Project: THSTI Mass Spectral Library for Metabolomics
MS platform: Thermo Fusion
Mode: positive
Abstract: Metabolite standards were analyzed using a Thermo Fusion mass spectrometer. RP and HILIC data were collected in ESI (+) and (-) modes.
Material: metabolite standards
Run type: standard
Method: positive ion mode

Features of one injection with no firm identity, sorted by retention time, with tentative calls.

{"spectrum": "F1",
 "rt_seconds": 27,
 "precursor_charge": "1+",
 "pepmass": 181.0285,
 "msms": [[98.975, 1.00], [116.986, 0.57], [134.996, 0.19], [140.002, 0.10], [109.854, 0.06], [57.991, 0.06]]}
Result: Reads as inorganic or metal-containing ion. Estimated probability 0.80.

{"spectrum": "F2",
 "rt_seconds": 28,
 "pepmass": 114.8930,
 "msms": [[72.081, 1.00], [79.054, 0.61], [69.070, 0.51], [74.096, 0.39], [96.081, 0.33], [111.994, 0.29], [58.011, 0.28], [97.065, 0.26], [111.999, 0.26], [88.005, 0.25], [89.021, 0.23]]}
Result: No confident formula. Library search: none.

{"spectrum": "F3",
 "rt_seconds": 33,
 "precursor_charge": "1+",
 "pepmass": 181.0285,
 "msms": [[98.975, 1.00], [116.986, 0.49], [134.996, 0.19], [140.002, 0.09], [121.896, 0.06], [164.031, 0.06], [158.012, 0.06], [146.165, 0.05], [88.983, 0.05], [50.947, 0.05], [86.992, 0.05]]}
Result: Likely calcium adduct ion: CaC6H9N2O2+. Estimated probability 0.89.

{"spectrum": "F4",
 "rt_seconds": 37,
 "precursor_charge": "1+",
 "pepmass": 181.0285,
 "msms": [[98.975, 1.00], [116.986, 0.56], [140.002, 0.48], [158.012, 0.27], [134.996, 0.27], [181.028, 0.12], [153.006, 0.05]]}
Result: Likely calcium adduct ion: CaC6H9N2O2+. Estimated probability 0.89.

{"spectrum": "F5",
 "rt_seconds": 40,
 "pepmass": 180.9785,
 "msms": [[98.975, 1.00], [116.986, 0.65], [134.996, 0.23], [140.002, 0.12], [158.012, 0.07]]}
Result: Reads as inorganic or metal-containing ion. Estimated probability 0.80.

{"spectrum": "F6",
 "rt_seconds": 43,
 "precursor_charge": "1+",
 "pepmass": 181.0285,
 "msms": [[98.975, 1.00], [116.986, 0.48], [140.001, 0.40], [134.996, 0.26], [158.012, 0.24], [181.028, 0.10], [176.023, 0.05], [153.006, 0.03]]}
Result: Likely calcium adduct ion: CaC6H9N2O2+. Estimated probability 0.89.

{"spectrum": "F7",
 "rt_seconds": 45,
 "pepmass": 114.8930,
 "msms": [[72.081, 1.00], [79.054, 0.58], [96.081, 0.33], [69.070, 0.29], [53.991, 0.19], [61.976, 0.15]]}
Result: No confident formula. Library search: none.

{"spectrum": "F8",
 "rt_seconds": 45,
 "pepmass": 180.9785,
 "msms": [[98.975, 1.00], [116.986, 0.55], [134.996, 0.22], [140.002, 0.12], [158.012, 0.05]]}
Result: Reads as inorganic or metal-containing ion. Estimated probability 0.80.

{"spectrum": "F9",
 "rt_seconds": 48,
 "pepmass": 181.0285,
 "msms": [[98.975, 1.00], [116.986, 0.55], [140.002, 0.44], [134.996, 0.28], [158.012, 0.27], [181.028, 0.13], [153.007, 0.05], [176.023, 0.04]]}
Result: Likely calcium adduct ion: CaC6H9N2O2+. Estimated probability 0.89.

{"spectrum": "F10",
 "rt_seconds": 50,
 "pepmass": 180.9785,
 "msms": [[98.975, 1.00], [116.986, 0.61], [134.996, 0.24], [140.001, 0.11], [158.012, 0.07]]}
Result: Reads as inorganic or metal-containing ion. Estimated probability 0.80.

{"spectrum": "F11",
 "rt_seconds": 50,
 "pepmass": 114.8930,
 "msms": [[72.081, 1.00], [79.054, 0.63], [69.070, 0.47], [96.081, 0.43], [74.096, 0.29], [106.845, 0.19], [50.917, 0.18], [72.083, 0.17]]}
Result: No confident formula. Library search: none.

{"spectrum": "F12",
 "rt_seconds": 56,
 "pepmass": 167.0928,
 "msms": [[81.045, 1.00, "C4H5N2+ (loss of C3H6N2O)"], [167.092, 0.52, "C7H11N4O+ (precursor)"], [139.097, 0.42, "C6H11N4+ (loss of CO)"], [122.071, 0.41, "C6H8N3+ (loss of CH3NO)"]]}
Result: [M+H]+ of C7H10N4O; best candidate, uncertain: 4-amino-5-formamidomethyl-2-methylpyrimidine, Cc1ncc(CNC=O)c(N)n1. Class: Diazines. Estimated probability 0.66.
Chance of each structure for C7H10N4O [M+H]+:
  4-amino-5-formamidomethyl-2-methylpyrimidine, Cc1ncc(CNC=O)c(N)n1: 0.66
  none of these: 0.34

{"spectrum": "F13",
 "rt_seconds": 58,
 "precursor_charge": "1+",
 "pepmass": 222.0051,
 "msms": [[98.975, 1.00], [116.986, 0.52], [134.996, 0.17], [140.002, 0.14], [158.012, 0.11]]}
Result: Likely calcium adduct ion: CaC6H9NO4Na+. Estimated probability 0.94.

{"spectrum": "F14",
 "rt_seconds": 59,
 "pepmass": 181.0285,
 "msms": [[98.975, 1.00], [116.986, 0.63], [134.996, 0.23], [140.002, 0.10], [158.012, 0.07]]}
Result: Likely calcium adduct ion: CaC6H9N2O2+. Estimated probability 0.89.

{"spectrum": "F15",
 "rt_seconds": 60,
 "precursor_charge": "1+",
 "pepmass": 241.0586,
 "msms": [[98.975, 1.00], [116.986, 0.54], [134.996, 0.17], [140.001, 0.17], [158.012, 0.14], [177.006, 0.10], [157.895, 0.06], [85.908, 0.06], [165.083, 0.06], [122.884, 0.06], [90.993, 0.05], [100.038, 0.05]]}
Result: Ion formula C8H14KN2O4+; adduct and structure open. Another ion of the same compound would help confirm this. Some main peaks are unassigned, so the spectrum may be mixed.

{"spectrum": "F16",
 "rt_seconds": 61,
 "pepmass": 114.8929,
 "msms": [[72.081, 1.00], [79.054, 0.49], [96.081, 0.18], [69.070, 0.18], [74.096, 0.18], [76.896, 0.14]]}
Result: No confident formula. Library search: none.

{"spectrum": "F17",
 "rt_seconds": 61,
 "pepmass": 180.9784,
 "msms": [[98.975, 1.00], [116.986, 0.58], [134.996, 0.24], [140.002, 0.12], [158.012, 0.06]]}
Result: Reads as inorganic or metal-containing ion. Estimated probability 0.80.

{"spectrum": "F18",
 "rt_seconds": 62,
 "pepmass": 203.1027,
 "msms": [[86.060, 1.00, "C4H8NO+"], [114.055, 0.54, "C5H8NO2+ (loss of C3H7NO2)"], [90.055, 0.40, "C3H8NO2+"], [112.112, 0.14, "C7H14N+ (loss of CHNO4)"], [161.092, 0.09, "C6H13N2O3+ (loss of C2H2O)"], [120.966, 0.07], [129.138, 0.07], [52.942, 0.04]]}
Result: Tentatively 2-[[(2S)-2-acetamidopropanoyl]amino]propanoic acid, CC(=O)NC(C)C(=O)NC(C)C(=O)O or a related isomer (C8H14N2O4, [M+H]+). Estimated probability 0.50.
Chance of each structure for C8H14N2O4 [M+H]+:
  2-[[(2S)-2-acetamidopropanoyl]amino]propanoic acid, CC(=O)NC(C)C(=O)NC(C)C(=O)O: 0.50
  none of these: 0.50

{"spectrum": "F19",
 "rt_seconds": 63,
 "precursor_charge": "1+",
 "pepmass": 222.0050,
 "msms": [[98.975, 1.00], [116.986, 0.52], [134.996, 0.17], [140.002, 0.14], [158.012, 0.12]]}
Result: Likely calcium adduct ion: CaC6H9NO4Na+. Estimated probability 0.94.

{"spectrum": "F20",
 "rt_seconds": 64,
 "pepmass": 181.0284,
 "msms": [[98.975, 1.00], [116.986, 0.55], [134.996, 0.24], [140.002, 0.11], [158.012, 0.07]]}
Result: Likely calcium adduct ion: CaC6H9N2O2+. Estimated probability 0.89.

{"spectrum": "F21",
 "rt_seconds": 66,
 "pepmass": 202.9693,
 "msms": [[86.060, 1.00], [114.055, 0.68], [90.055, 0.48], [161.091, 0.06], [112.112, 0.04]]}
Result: No confident formula. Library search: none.

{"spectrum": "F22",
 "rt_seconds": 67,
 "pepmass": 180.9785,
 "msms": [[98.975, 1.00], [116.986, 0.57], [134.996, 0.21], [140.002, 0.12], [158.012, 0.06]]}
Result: Reads as inorganic or metal-containing ion. Estimated probability 0.80.

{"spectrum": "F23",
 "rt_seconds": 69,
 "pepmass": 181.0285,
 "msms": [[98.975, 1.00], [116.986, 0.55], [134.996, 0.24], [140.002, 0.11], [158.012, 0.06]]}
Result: Likely calcium adduct ion: CaC6H9N2O2+. Estimated probability 0.89.

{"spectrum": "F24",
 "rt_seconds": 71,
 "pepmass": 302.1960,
 "msms": [[102.091, 1.00, "C5H12NO+"], [302.195, 0.54, "C15H28NO5+ (precursor)"], [123.117, 0.20, "C9H15+"], [81.070, 0.13, "C6H9+"], [84.081, 0.07, "C5H10N+"], [95.085, 0.03]]}
Result: [M+H]+ of C15H27NO5; best candidate, uncertain: CC1(C)CC(OC(=O)CCC(=O)O)CC(C)(C)N1CCO. Estimated probability 0.65.
Chance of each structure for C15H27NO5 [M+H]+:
  CC1(C)CC(OC(=O)CCC(=O)O)CC(C)(C)N1CCO: 0.65
  CC1(C)CC(O)CC(C)(C)N1CCOC(=O)CCC(=O)O: 0.05
  CCON1C(C)(C)CC(OC(=O)CCC(=O)O)CC1(C)C: 0.04
  CC(O)N1C(C)(C)CC(OC(=O)CCC(=O)O)CC1(C)C: 0.03
  none of these: 0.23

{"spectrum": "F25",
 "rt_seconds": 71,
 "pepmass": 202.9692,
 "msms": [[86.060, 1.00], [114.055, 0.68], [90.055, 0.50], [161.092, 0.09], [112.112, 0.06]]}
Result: No confident formula. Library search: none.

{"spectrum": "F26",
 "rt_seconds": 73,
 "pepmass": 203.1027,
 "msms": [[86.060, 1.00, "C4H8NO+"], [114.055, 0.69, "C5H8NO2+ (loss of C3H7NO2)"], [90.055, 0.48, "C3H8NO2+"], [161.092, 0.10, "C6H13N2O3+ (loss of C2H2O)"], [90.058, 0.07], [112.112, 0.06, "C7H14N+ (loss of CHNO4)"], [192.972, 0.03], [141.889, 0.03]]}
Result: Tentatively 2-[[(2S)-2-acetamidopropanoyl]amino]propanoic acid, CC(=O)NC(C)C(=O)NC(C)C(=O)O or a related isomer (C8H14N2O4, [M+H]+). Class: Carboxylic acids and derivatives. Estimated probability 0.51.
Chance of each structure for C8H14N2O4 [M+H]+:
  2-[[(2S)-2-acetamidopropanoyl]amino]propanoic acid, CC(=O)NC(C)C(=O)NC(C)C(=O)O: 0.51
  none of these: 0.49

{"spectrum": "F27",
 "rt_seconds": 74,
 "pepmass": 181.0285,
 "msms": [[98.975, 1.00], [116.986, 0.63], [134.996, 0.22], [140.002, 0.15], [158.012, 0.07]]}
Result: Likely calcium adduct ion: CaC6H9N2O2+. Estimated probability 0.89.

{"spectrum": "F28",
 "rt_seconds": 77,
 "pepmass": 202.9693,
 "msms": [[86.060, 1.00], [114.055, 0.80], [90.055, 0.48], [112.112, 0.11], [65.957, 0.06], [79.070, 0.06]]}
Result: No confident formula. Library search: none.

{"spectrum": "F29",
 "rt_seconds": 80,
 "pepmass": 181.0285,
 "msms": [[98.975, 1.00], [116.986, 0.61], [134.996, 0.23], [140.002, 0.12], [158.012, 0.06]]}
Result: Likely calcium adduct ion: CaC6H9N2O2+. Estimated probability 0.89.
